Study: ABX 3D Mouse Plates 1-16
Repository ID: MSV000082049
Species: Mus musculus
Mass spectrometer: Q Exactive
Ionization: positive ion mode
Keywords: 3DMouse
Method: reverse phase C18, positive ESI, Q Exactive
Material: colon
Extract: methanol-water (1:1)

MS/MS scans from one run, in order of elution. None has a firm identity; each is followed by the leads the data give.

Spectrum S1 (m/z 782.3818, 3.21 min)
strong (over 30%): 782.3817 [C35H53N9NaO10+ precursor]; 136.0760 [C8H10NO+]; 86.0967 [C5H12N+]; 84.0811 [C5H10N+]; 72.0812 [C4H10N+]; 70.0656 [C4H8N+]
medium (5 to 30%): 679.3547; 539.2828; 493.2761; 454.2076; 426.1990; 380.1908; 362.1817; 323.1690; 236.1380; 201.1242 [C9H17N2O3+]; 175.1199; 155.0814 [C7H11N2O2+]; 129.1025 [C6H13N2O+]; 120.0811 [C8H10N+]; 110.0715 [C5H8N3+]; 104.0532; 102.0551 [C4H8NO2+]; 101.0712 [C4H9N2O+]; 84.0446 [C4H6NO+]; 74.0603 [C3H8NO+]; 56.0501 [C3H6N+]
weak (up to 5%): 408.1848; 351.1743; 211.1445 [C11H19N2O2+]; 169.0976 [C8H13N2O2+]; 159.0922 [C10H11N2+]; 143.1184 [C7H15N2O+]; 141.1031 [C7H13N2O+]; 130.0867 [C6H12NO2+]; 87.1000
Annotation: Best ion formula, uncertain: C35H53N9NaO10+. Another ion of the same compound would help confirm this. (p = 0.73)

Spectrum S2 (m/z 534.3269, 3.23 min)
strong (over 30%): 86.0966 [C5H12N+]; 70.0655 [C4H8N+]
medium (5 to 30%): 534.3272 [C25H45N5NaO6+ precursor]; 437.2740 [C20H38N4NaO5+ (C5H7NO lost)]; 330.2025 [C15H28N3O5+]; 324.1904 [C14H27N3NaO4+]; 263.1400; 199.1081 [C9H15N2O3+]; 185.1651 [C10H21N2O+]; 171.1131 [C8H15N2O2+]; 157.1340 [C8H17N2O+]; 136.0761 [C8H10NO+]; 129.1024 [C6H13N2O+]; 120.0810 [C8H10N+]; 116.0707 [C5H10NO2+]; 110.0715 [C5H8N3+]; 87.0998; 84.0811 [C5H10N+]; 84.0446 [C4H6NO+]; 72.0812 [C4H10N+]
weak (up to 5%): 391.2693; 273.1457; 245.1493 [C11H21N2O4+]; 233.1485; 201.1232; 173.1287 [C8H17N2O2+]; 143.1179; 132.1022; 132.0659; 130.0864 [C6H12NO2+]; 102.0552; 87.0555; 74.0605; 69.0703; 60.0450 [C2H6NO+]; 56.0499
Annotation: Likely formula C25H45N5O6 ([M+Na]+, ion C25H45N5NaO6+). Another ion of the same compound would help confirm this. (p = 0.83)

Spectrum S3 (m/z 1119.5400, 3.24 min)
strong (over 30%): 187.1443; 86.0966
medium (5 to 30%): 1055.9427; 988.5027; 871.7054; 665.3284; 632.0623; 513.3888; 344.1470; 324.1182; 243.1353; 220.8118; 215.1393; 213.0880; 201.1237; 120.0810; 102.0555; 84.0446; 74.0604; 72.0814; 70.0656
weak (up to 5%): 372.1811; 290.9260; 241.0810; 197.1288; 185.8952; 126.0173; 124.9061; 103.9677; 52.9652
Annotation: By mass alone: 120.0810 C8H10N+, 102.0555 C4H8NO2+, 86.0966 C5H12N+, 84.0446 C4H6NO+, 74.0604 C3H8NO+, 72.0814 C4H10N+, 70.0656 C4H8N+. No confident formula. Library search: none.

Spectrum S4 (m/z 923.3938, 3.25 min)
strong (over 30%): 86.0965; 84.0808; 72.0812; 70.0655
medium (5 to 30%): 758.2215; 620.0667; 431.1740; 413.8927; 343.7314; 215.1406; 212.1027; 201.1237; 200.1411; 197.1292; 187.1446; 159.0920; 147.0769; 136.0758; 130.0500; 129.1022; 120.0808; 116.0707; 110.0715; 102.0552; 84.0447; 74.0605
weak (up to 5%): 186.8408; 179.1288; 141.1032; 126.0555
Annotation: By mass alone: 159.0920 C10H11N2+, 147.0769 C5H11N2O3+, 136.0758 C8H10NO+, 130.0500 C5H8NO3+, 129.1022 C6H13N2O+, 120.0808 C8H10N+, 116.0707 C5H10NO2+, 110.0715 C5H8N3+, 102.0552 C4H8NO2+, 86.0965 C5H12N+, 84.0808 C5H10N+, 84.0447 C4H6NO+, 74.0605 C3H8NO+, 72.0812 C4H10N+, 70.0655 C4H8N+. No confident formula. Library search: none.

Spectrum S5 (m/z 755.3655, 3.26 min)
strong (over 30%): 136.0760 [C8H10NO+]; 86.0966 [C5H12N+]
medium (5 to 30%): 465.2342; 380.1467; 330.1666 [C14H24N3O6+]; 312.1553 [C14H22N3O5+]; 279.0984; 277.1542 [C15H21N2O3+]; 263.1426; 251.1027 [C12H15N2O4+]; 249.1600 [C14H21N2O2+]; 217.0822 [C8H13N2O5+]; 215.1397 [C10H19N2O3+]; 197.1289 [C10H17N2O2+]; 187.1445 [C9H19N2O2+]; 142.1230 [C8H16NO+]; 120.0809 [C8H10N+]; 110.0714 [C5H8N3+]; 84.0810 [C5H10N+]; 72.0811 [C4H10N+]; 70.0655 [C4H8N+]
weak (up to 5%): 493.2297; 392.1835; 199.1806; 187.1083; 169.1342; 154.1591; 152.1069; 150.0583; 143.1183; 129.1022; 104.0531; 102.0553; 87.0999; 84.0447 [C4H6NO+]; 74.0605 [C3H8NO+]
Annotation: Likely formula C34H54N6O11S ([M+H]+, ion C34H55N6O11S+). (p = 0.86)

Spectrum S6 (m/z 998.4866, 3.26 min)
strong (over 30%): 201.1237 [C9H17N2O3+]; 136.0759 [C8H10NO+]; 86.0966 [C5H12N+]
medium (5 to 30%): 445.1937; 330.1656 [C14H24N3O6+]; 312.1562; 279.0977; 278.1539; 251.1036; 249.1594 [C14H21N2O2+]; 229.1189; 217.0823; 183.1136; 171.0771 [C7H11N2O3+]; 169.1334 [C9H17N2O+]; 147.1131 [C6H15N2O2+]; 130.0866 [C6H12NO2+]; 129.1024 [C6H13N2O+]; 104.0529 [C4H10NS+]; 84.0811 [C5H10N+]; 74.0604 [C3H8NO+]; 72.0811 [C4H10N+]; 70.0655 [C4H8N+]
weak (up to 5%): 427.1846; 391.2380; 380.1433; 319.1651; 294.1443; 277.1540; 260.1430; 217.1385; 202.1267; 189.0867; 141.1023 [C7H13N2O+]; 120.0808; 110.0712
Annotation: Best ion formula, uncertain: C44H72N9O15S+. Likely class: Polypeptides. (p = 0.85)

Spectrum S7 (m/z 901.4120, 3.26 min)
strong (over 30%): 318.1663 [C13H24N3O6+]; 251.1215; 199.1079; 171.1130 [C8H15N2O2+]; 120.0809 [C8H10N+]; 104.0529 [C4H10NS+]; 70.0655 [C4H8N+]
medium (5 to 30%): 465.2333; 419.1746; 350.1532; 348.1386; 306.1460; 300.1569; 288.1343; 282.1449 [C13H20N3O4+]; 279.1163; 235.1078; 229.1558 [C11H21N2O3+]; 221.1138 [C8H17N2O5+]; 219.1133; 207.1139; 206.1001; 203.1029 [C8H15N2O4+]; 191.1184 [C11H15N2O+]; 187.1079 [C8H15N2O3+]; 185.0924; 159.0768 [C6H11N2O3+]; 132.0808 [C9H10N+]; 86.0966 [C5H12N+]; 74.0604 [C3H8NO+]; 72.0812 [C4H10N+]; 56.0500 [C3H6N+]
weak (up to 5%): 319.1724; 203.1193; 183.1494 [C10H19N2O+]; 181.0973
Annotation: Best ion formula, uncertain: C42H61N8O12S+. (p = 0.69).
Chance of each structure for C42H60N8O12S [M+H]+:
CSCCC(N)C(=O)NC(Cc1ccccc1)C(=O)NC(C)C(=O)NC(CO)C(=O)NC(Cc1ccccc1)C(=O)N1CCCC1C(=O)NC(C(=O)NC(C(=O)O)C(C)O)C(C)O (in silico), p=0.12
none of these, p=0.88

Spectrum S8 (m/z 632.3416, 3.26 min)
strong (over 30%): 143.1181 [C7H15N2O+]; 86.0966 [C5H12N+]; 72.0812 [C4H10N+]
medium (5 to 30%): 428.2502 [C19H34N5O6+]; 400.2571; 329.1826 [C14H25N4O5+]; 315.1660 [C13H23N4O5+]; 297.1552; 258.1452 [C11H20N3O4+]; 239.1761 [C13H23N2O2+]; 211.1808 [C12H23N2O+]; 205.0975 [C11H13N2O2+]; 188.0709 [C11H10NO2+]; 171.1131 [C8H15N2O2+]; 159.0918 [C10H11N2+]; 136.0760 [C8H10NO+]; 129.1025 [C6H13N2O+]; 120.0809 [C8H10N+]; 110.0714 [C5H8N3+]; 84.0809 [C5H10N+]; 84.0446 [C4H6NO+]; 74.0604 [C3H8NO+]; 70.0655 [C4H8N+]
weak (up to 5%): 318.1811 [C17H24N3O3+]; 254.1150; 240.1350; 226.1189; 187.1073; 157.1337 [C8H17N2O+]; 145.0609 [C5H9N2O3+]; 132.1023; 104.0529; 102.0552; 87.0999; 60.0449; 56.0501
Annotation: Best ion formula, uncertain: C30H46N7O8+. (p = 0.59)

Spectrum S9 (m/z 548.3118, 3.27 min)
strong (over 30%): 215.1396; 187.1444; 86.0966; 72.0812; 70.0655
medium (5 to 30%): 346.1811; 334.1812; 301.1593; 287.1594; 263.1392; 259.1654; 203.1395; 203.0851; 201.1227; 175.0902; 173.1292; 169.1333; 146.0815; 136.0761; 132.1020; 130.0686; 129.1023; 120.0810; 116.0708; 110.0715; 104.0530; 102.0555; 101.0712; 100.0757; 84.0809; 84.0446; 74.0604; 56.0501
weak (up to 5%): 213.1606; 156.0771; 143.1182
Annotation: By mass alone: 173.1292 C8H17N2O2+, 146.0815 C6H12NO3+, 136.0761 C8H10NO+, 132.1020 C6H14NO2+, 129.1023 C6H13N2O+, 120.0810 C8H10N+, 116.0708 C5H10NO2+, 110.0715 C5H8N3+, 102.0555 C4H8NO2+, 101.0712 C4H9N2O+, 100.0757 C5H10NO+, 86.0966 C5H12N+, 84.0809 C5H10N+, 84.0446 C4H6NO+, 74.0604 C3H8NO+, 72.0812 C4H10N+, 70.0655 C4H8N+, 56.0501 C3H6N+. Formula candidates: C32H42N3O5+ 0.26. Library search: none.

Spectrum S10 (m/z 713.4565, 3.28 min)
strong (over 30%): 171.1131 [C8H15N2O2+]; 86.0966 [C5H12N+]; 72.0811 [C4H10N+]
medium (5 to 30%): 483.2934 [C22H39N6O6+]; 412.2578; 384.2231; 370.2094 [C16H28N5O5+]; 313.1873; 299.1714; 284.1971 [C14H26N3O3+]; 282.1445 [C13H20N3O4+]; 242.1502 [C11H20N3O3+]; 200.1033 [C8H14N3O3+]; 185.1288 [C9H17N2O2+]; 182.0927 [C8H12N3O2+]; 172.1079 [C7H14N3O2+]; 157.1339 [C8H17N2O+]; 155.0818 [C7H11N2O2+]; 143.1181 [C7H15N2O+]; 131.1181 [C6H15N2O+]; 101.0711 [C4H9N2O+]; 84.0446 [C4H6NO+]; 70.0655 [C4H8N+]
weak (up to 5%): 469.2775 [C21H37N6O6+]; 455.2994; 353.1816; 341.2187; 270.1814 [C13H24N3O3+]; 254.1500; 239.1759 [C13H23N2O2+]; 225.1239; 197.1289 [C10H17N2O2+]; 154.0977; 110.0715; 84.0810 [C5H10N+]; 69.0702
Annotation: Best ion formula, uncertain: C33H61N8O9+. (p = 0.53)

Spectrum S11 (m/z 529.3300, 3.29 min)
strong (over 30%): 200.1397; 86.0967 [C5H12N+]
medium (5 to 30%): 341.2191; 302.2074; 228.1348; 183.1132 [C9H15N2O2+]; 171.1131 [C8H15N2O2+]; 155.1182 [C8H15N2O+]; 141.1023 [C7H13N2O+]; 132.1021 [C6H14NO2+]; 120.0811 [C8H10N+]; 72.0812 [C4H10N+]; 70.0656 [C4H8N+]
weak (up to 5%): 286.1396; 245.1859; 227.1760; 201.1430; 201.1238; 199.1809; 189.1236 [C8H17N2O3+]; 187.1441; 159.0920 [C10H11N2+]; 143.1183 [C7H15N2O+]; 136.0763; 129.1025; 110.0715; 102.0551; 87.0999; 87.0555; 84.0811; 84.0446 [C4H6NO+]; 69.0705
Annotation: Best ion formula, uncertain: C27H49N2O6S+. The call may need more than this one scan. (p = 0.61)

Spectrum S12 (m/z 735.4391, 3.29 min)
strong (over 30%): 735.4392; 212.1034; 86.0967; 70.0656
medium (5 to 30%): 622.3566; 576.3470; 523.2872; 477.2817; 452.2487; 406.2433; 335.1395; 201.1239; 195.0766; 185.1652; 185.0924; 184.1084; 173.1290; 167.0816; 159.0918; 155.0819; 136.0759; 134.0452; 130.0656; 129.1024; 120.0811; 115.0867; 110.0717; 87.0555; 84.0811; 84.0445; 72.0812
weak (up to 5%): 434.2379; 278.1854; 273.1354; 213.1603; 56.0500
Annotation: By mass alone: 173.1290 C8H17N2O2+, 167.0816 C8H11N2O2+, 159.0918 C10H11N2+, 155.0819 C7H11N2O2+, 136.0759 C8H10NO+, 130.0656 C9H8N+, 129.1024 C6H13N2O+, 120.0811 C8H10N+, 115.0867 C5H11N2O+, 110.0717 C5H8N3+, 87.0555 C3H7N2O+, 86.0967 C5H12N+, 84.0811 C5H10N+, 84.0445 C4H6NO+, 72.0812 C4H10N+, 70.0656 C4H8N+. No confident formula. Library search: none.

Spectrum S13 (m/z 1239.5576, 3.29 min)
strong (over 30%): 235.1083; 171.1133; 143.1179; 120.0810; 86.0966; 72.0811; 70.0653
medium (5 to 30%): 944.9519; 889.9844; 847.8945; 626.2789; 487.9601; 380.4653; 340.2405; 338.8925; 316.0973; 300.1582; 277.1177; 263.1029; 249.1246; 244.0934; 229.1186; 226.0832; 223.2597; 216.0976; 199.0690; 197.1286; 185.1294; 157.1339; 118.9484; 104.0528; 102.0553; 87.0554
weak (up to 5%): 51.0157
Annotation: By mass alone: 171.1133 C8H15N2O2+, 157.1339 C8H17N2O+, 143.1179 C7H15N2O+, 120.0810 C8H10N+, 102.0553 C4H8NO2+, 87.0554 C3H7N2O+, 86.0966 C5H12N+, 72.0811 C4H10N+, 70.0653 C4H8N+. No confident formula. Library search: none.

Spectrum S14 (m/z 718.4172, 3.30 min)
strong (over 30%): 185.0924 [C8H13N2O3+]; 167.0818 [C8H11N2O2+]; 120.0810 [C8H10N+]; 86.0967 [C5H12N+]; 72.0812 [C4H10N+]; 70.0656 [C4H8N+]
medium (5 to 30%): 472.2774 [C21H38N5O7+]; 397.2456 [C19H33N4O5+]; 369.2503 [C18H33N4O4+]; 299.1734; 298.1758 [C14H24N3O4+]; 280.1658 [C14H22N3O3+]; 270.1814 [C13H24N3O3+]; 252.1712 [C13H22N3O2+]; 247.1453 [C14H19N2O2+]; 219.1503 [C13H19N2O+]; 201.1234 [C9H17N2O3+]; 197.1294 [C10H17N2O2+]; 185.1646 [C10H21N2O+]; 175.1072 [C7H15N2O3+]; 173.1288 [C8H17N2O2+]; 169.1336 [C9H17N2O+]; 159.0920 [C10H11N2+]; 157.0974 [C7H13N2O2+]; 143.1180 [C7H15N2O+]; 136.0759 [C8H10NO+]; 129.1026 [C6H13N2O+]; 110.0714 [C5H8N3+]; 102.0551 [C4H8NO2+]; 101.0712 [C4H9N2O+]; 84.0810 [C5H10N+]; 84.0446 [C4H6NO+]
weak (up to 5%): 272.1607 [C12H22N3O4+]; 193.0973 [C10H13N2O2+]; 187.1080 [C8H15N2O3+]; 183.1494 [C10H19N2O+]
Annotation: Likely formula C35H55N7O9 ([M+H]+, ion C35H56N7O9+). (p = 0.74)

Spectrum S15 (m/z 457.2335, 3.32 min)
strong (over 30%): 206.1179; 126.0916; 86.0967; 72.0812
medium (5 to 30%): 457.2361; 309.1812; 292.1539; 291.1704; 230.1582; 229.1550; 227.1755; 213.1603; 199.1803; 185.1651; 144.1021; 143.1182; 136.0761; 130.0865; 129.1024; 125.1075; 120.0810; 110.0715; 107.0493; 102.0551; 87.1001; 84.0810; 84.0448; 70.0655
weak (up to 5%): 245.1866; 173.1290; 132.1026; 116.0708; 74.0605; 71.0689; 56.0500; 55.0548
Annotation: Formula candidates: C25H33N2O6+ 0.69. Assuming C25H33N2O6+: fragment formulas: 309.1812 C16H25N2O4+, 292.1539 C16H22NO4+, 291.1704 C16H23N2O3+, 229.1550 C11H21N2O3+, 227.1755 C12H23N2O2+, 213.1603 C11H21N2O2+, 206.1179 C12H16NO2+, 199.1803 C11H23N2O+, 185.1651 C10H21N2O+, 144.1021 C7H14NO2+, 143.1182 C7H15N2O+, 136.0761 C8H10NO+, 132.1026 C6H14NO2+, 130.0865 C6H12NO2+, 129.1024 C6H13N2O+, 126.0916 C7H12NO+, 125.1075 C7H13N2+, 120.0810 C8H10N+, 116.0708 C5H10NO2+, 107.0493 C7H7O+, 102.0551 C4H8NO2+, 86.0967 C5H12N+, 84.0810 C5H10N+, 84.0448 C4H6NO+, 72.0812 C4H10N+, 70.0655 C4H8N+. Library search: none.

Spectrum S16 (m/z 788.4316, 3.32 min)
strong (over 30%): 272.1608 [C12H22N3O4+]; 242.1503 [C11H20N3O3+]; 169.1339 [C9H17N2O+]; 101.0711 [C4H9N2O+]; 86.0966 [C5H12N+]; 70.0655 [C4H8N+]
medium (5 to 30%): 517.2776; 472.2556; 419.2297; 387.1665; 370.2092; 361.2237; 344.1971 [C19H26N3O3+]; 330.1451 [C17H20N3O4+]; 299.1720; 276.1343 [C14H18N3O3+]; 259.1768 [C11H23N4O3+]; 248.1397 [C13H18N3O2+]; 245.1288 [C14H17N2O2+]; 231.1133 [C13H15N2O2+]; 230.1297 [C13H16N3O+]; 219.1134 [C12H15N2O2+]; 217.1339 [C13H17N2O+]; 203.1183 [C12H15N2O+]; 197.1288 [C10H17N2O2+]; 191.1181 [C11H15N2O+]; 175.1081 [C7H15N2O3+]; 171.1129 [C8H15N2O2+]; 143.1182 [C7H15N2O+]; 131.1181 [C6H15N2O+]; 129.0660 [C5H9N2O2+]; 120.0809 [C8H10N+]; 110.0713 [C5H8N3+]; 84.0811 [C5H10N+]; 84.0446 [C4H6NO+]; 72.0812 [C4H10N+]
Annotation: Likely formula C37H57N9O10 ([M+H]+, ion C37H58N9O10+). Likely class: Polypeptides. (p = 0.80)
